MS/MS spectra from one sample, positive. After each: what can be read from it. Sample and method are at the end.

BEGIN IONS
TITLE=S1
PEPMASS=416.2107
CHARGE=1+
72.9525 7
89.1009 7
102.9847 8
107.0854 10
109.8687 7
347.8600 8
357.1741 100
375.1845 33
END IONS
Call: By mass alone: 107.0854 C8H11+. Candidate ion formulas, none certain: C20H34NO6S+ (67% of fragment height). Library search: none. Observed at 5.8 min.

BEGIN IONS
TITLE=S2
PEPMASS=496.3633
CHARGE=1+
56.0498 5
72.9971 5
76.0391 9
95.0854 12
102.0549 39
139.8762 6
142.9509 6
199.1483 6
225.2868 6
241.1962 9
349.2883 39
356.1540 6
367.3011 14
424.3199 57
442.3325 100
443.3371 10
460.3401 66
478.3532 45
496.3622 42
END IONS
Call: Ion C28H50NO6+, likely [M+H]+ of C28H49NO6; structure open. Class: Steroids and steroid derivatives. Observed at 4.5 min.
Peak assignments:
  496.3622 = C28H50NO6+ precursor
  478.3532 = C28H48NO5+
  442.3325 = C28H44NO3+
  424.3199 = C28H42NO2+
  349.2883 = C26H37+
  199.1483 = C15H19+
  102.0549 = C4H8NO2+
  95.0854 = C7H11+
  76.0391 = C2H6NO2+
  56.0498 = C3H6N+

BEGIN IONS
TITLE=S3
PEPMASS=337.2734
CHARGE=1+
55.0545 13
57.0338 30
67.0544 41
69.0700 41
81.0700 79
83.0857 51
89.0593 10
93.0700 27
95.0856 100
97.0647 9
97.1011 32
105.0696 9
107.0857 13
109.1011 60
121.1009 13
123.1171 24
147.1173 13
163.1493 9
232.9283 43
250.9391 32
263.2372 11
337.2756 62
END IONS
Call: Probably MG 18:2, C21H38O4, as [M+H-H2O]+. Observed at 7.2 min.
Peak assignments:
  337.2756 = C21H37O3+ precursor
  263.2372 = C18H31O+
  147.1173 = C11H15+
  123.1171 = C9H15+
  121.1009 = C9H13+
  109.1011 = C8H13+
  107.0857 = C8H11+
  105.0696 = C8H9+
  97.1011 = C7H13+
  97.0647 = C6H9O+
  95.0856 = C7H11+
  93.0700 = C7H9+
  83.0857 = C6H11+
  81.0700 = C6H9+
  69.0700 = C5H9+
  67.0544 = C5H7+
  57.0338 = C3H5O+
  55.0545 = C4H7+

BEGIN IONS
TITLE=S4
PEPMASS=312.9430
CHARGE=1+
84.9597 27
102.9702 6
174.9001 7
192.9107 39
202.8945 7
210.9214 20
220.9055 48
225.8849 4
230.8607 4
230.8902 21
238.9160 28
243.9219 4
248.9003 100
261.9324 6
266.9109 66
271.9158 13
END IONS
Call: Likely inorganic or metal-containing ion. Observed at 13.5 min.

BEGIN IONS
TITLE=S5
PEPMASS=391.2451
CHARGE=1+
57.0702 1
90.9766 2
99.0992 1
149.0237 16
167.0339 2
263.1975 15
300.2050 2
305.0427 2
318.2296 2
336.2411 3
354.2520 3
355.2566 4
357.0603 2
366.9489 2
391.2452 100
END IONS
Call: Tentative composition C21H36NaO5+. Observed at 5.2 min.
Candidates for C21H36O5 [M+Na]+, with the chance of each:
  3-[2-hydroxy-3-(4-nonylphenoxy)propoxy]propane-1,2-diol, CCCCCCCCCc1ccc(OCC(O)COCC(O)CO)cc1: 0.08
  CCCCCCCc1ccc(OCCOCCOCCOCCO)cc1 (in silico): 0.08
  OCCCCCCCCCc1ccc(OCCOCCOCCO)cc1 (in silico): 0.04
  something else: 0.80
Peak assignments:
  391.2452 = C21H36NaO5+ precursor
  300.2050 = C18H29NaO2+•
  263.1975 = C15H28NaO2+
  167.0339 = C8H7O4+
  149.0237 = C8H5O3+
  57.0702 = C4H9+

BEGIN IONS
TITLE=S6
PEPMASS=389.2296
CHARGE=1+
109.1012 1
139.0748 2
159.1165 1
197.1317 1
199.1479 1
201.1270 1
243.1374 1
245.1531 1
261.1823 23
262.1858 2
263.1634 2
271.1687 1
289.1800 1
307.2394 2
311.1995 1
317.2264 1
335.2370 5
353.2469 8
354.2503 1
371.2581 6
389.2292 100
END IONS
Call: Tentative composition C21H34NaO5+. This ion alone may not settle the call. Observed at 5.3 min.
Peak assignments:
  389.2292 = C21H34NaO5+ precursor
  311.1995 = C21H27O2+
  289.1800 = C18H25O3+
  271.1687 = C18H23O2+
  263.1634 = C16H23O3+
  261.1823 = C15H26NaO2+
  245.1531 = C16H21O2+
  201.1270 = C14H17O+
  159.1165 = C12H15+
  139.0748 = C8H11O2+
  109.1012 = C8H13+

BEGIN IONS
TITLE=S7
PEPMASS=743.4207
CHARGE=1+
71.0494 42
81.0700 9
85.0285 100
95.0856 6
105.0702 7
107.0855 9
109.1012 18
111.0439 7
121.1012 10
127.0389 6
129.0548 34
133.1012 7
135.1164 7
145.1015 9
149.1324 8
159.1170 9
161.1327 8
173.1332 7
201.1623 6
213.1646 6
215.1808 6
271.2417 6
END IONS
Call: Ion C38H63O14+, likely [M+H]+ of C38H62O14; structure open. Class: Prenol lipids. Observed at 4.5 min.
Peak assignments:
  271.2417 = C20H31+
  213.1646 = C16H21+
  173.1332 = C13H17+
  161.1327 = C12H17+
  159.1170 = C12H15+
  149.1324 = C11H17+
  145.1015 = C11H13+
  135.1164 = C10H15+
  133.1012 = C10H13+
  129.0548 = C6H9O3+
  127.0389 = C6H7O3+
  121.1012 = C9H13+
  111.0439 = C6H7O2+
  109.1012 = C8H13+
  107.0855 = C8H11+
  105.0702 = C8H9+
  95.0856 = C7H11+
  85.0285 = C4H5O2+
  81.0700 = C6H9+
  71.0494 = C4H7O+

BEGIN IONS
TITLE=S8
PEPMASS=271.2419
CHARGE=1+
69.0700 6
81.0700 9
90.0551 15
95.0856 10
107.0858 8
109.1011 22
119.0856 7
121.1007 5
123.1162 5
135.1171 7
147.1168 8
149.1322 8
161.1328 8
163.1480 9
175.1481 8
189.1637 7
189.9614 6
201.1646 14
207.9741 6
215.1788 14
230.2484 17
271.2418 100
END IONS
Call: Neutral losses: C4H8 to 215.1788. By mass alone: 163.1480 C12H19+, 161.1328 C12H17+, 149.1322 C11H17+, 147.1168 C11H15+, 135.1171 C10H15+, 121.1007 C9H13+, 119.0856 C9H11+, 109.1011 C8H13+, 107.0858 C8H11+, 95.0856 C7H11+, 81.0700 C6H9+, 69.0700 C5H9+. No formula scored well. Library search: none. Observed at 6.5 min.

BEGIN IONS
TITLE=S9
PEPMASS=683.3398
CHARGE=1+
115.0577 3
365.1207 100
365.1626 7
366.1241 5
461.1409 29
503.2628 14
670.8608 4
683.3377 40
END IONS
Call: Tentative composition C36H52NaO11+. Class: Prenol lipids. Observed at 5.4 min.
Peak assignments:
  683.3377 = C36H52NaO11+ precursor
  461.1409 = C21H26NaO10+
  365.1207 = C16H22NaO8+

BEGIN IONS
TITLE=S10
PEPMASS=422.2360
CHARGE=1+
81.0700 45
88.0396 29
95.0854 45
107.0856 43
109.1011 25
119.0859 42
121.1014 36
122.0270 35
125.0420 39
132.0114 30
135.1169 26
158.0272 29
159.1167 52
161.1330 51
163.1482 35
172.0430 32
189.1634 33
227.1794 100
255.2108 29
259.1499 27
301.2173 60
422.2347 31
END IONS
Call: Ion C23H36NO4S+, likely [M+H]+ of C23H35NO4S; structure open. Observed at 4.7 min.
Peak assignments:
  422.2347 = C23H36NO4S+ precursor
  255.2108 = C19H27+
  227.1794 = C17H23+
  189.1634 = C14H21+
  172.0430 = C7H10NO2S+
  163.1482 = C12H19+
  161.1330 = C12H17+
  159.1167 = C12H15+
  158.0272 = C6H8NO2S+
  135.1169 = C10H15+
  132.0114 = C4H6NO2S+
  125.0420 = C7H9S+
  122.0270 = C3H8NO2S+
  121.1014 = C9H13+
  119.0859 = C9H11+
  109.1011 = C8H13+
  107.0856 = C8H11+
  95.0854 = C7H11+
  88.0396 = C3H6NO2+
  81.0700 = C6H9+

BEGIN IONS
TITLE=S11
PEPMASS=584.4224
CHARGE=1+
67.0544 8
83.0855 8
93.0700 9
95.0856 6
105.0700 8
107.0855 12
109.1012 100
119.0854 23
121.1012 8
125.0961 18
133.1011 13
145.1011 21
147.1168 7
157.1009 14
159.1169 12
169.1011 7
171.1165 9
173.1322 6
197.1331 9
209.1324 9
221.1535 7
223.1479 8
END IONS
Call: By mass alone: 173.1322 C13H17+, 171.1165 C13H15+, 169.1011 C13H13+, 159.1169 C12H15+, 157.1009 C12H13+, 147.1168 C11H15+, 145.1011 C11H13+, 133.1011 C10H13+, 125.0961 C8H13O+, 121.1012 C9H13+, 119.0854 C9H11+, 109.1012 C8H13+, 107.0855 C8H11+, 105.0700 C8H9+, 95.0856 C7H11+, 93.0700 C7H9+, 83.0855 C6H11+, 67.0544 C5H7+. Candidate ion formulas, none certain: C36H59NO3P+ (100% of fragment height). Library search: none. Observed at 9.1 min.

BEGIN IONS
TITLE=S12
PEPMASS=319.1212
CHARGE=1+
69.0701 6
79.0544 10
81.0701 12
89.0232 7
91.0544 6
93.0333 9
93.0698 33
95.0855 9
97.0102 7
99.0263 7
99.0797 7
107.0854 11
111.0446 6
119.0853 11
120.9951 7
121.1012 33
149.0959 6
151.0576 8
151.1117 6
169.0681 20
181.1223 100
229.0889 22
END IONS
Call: Tentative composition C14H23O6S+. Observed at 4.6 min.
Peak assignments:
  229.0889 = C11H17O3S+
  181.1223 = C11H17O2+
  169.0681 = C9H13OS+
  151.1117 = C10H15O+
  151.0576 = C9H11S+
  149.0959 = C10H13O+
  121.1012 = C9H13+
  120.9951 = C3H5O3S+
  119.0853 = C9H11+
  111.0446 = C6H7O2+
  107.0854 = C8H11+
  99.0797 = C6H11O+
  99.0263 = C5H7S+
  97.0102 = C5H5S+
  95.0855 = C7H11+
  93.0698 = C7H9+
  93.0333 = C6H5O+
  91.0544 = C7H7+
  89.0232 = C3H5O3+
  81.0701 = C6H9+
  79.0544 = C6H7+
  69.0701 = C5H9+

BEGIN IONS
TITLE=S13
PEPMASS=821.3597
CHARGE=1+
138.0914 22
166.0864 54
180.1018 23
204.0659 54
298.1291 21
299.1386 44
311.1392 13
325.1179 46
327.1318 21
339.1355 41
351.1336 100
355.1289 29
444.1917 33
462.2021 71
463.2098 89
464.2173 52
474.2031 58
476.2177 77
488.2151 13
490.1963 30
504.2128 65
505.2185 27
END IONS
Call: By mass alone: 166.0864 C9H12NO2+, 138.0914 C8H12NO+. No formula scored well. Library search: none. Observed at 4.7 min.

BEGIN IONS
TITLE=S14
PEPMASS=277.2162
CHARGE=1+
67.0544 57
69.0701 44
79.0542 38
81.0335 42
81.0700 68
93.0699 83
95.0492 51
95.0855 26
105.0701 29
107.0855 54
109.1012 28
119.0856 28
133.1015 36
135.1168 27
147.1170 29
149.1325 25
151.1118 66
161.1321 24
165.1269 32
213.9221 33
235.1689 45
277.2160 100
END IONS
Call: Tentatively the lipid FA 18:3;O (C18H30O3, [M+H-H2O]+). Observed at 7.3 min.
Peak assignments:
  277.2160 = C18H29O2+ precursor
  235.1689 = C15H23O2+
  165.1269 = C11H17O+
  161.1321 = C12H17+
  151.1118 = C10H15O+
  149.1325 = C11H17+
  147.1170 = C11H15+
  135.1168 = C10H15+
  133.1015 = C10H13+
  119.0856 = C9H11+
  109.1012 = C8H13+
  107.0855 = C8H11+
  105.0701 = C8H9+
  95.0855 = C7H11+
  95.0492 = C6H7O+
  93.0699 = C7H9+
  81.0700 = C6H9+
  81.0335 = C5H5O+
  79.0542 = C6H7+
  69.0701 = C5H9+
  67.0544 = C5H7+

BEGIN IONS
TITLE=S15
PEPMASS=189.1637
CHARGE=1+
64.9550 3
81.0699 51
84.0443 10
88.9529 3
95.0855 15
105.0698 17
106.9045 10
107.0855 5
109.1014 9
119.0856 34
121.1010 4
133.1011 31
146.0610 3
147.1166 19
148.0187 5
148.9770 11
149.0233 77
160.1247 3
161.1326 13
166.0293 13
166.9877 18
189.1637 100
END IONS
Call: Composition C14H21+; not identified further. Observed at 5.0 min.
Candidates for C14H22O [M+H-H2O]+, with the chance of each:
  C=C(C)C1CCC2(C)CCC(O)C=C2C1: 0.06
  CC1(O)CCC2C=CCC3C(C21)C3(C)C (in silico): 0.03
  CC1=CC2(C=CC(C)O2)C(C(C)C)CC1: 0.03
  something else: 0.88
Peak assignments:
  189.1637 = C14H21+ precursor
  161.1326 = C12H17+
  147.1166 = C11H15+
  133.1011 = C10H13+
  121.1010 = C9H13+
  119.0856 = C9H11+
  109.1014 = C8H13+
  107.0855 = C8H11+
  105.0698 = C8H9+
  95.0855 = C7H11+
  81.0699 = C6H9+

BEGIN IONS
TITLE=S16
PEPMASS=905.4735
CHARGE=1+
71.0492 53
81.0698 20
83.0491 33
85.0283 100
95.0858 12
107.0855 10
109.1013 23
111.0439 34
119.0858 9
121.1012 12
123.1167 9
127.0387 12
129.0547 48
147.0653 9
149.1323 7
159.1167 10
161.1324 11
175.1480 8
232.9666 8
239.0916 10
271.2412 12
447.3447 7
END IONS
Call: Tentative composition C44H73O19+. Observed at 5.1 min.
Peak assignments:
  271.2412 = C20H31+
  239.0916 = C12H15O5+
  175.1480 = C13H19+
  161.1324 = C12H17+
  159.1167 = C12H15+
  149.1323 = C11H17+
  147.0653 = C6H11O4+
  129.0547 = C6H9O3+
  127.0387 = C6H7O3+
  123.1167 = C9H15+
  121.1012 = C9H13+
  119.0858 = C9H11+
  111.0439 = C6H7O2+
  109.1013 = C8H13+
  107.0855 = C8H11+
  95.0858 = C7H11+
  85.0283 = C4H5O2+
  83.0491 = C5H7O+
  81.0698 = C6H9+
  71.0492 = C4H7O+

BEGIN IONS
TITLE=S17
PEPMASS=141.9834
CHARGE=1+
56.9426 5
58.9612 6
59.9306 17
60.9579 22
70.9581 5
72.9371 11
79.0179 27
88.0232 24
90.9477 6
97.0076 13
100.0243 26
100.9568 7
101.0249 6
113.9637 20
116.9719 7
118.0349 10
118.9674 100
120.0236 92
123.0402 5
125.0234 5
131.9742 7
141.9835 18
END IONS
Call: By mass alone: 79.0179 C5H3O+. No formula scored well. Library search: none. Observed at 13.5 min.

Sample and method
Organism listed for the study: Mammalia
Mass spectrometer: Q Exactive
Preparation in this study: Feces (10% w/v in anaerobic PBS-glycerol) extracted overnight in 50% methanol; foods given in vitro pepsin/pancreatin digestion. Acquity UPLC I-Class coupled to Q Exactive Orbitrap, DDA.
Method: LC-MS/MS, Q Exactive, DDA
Extract: 50% methanol
Material: in vitro digested food
Dataset: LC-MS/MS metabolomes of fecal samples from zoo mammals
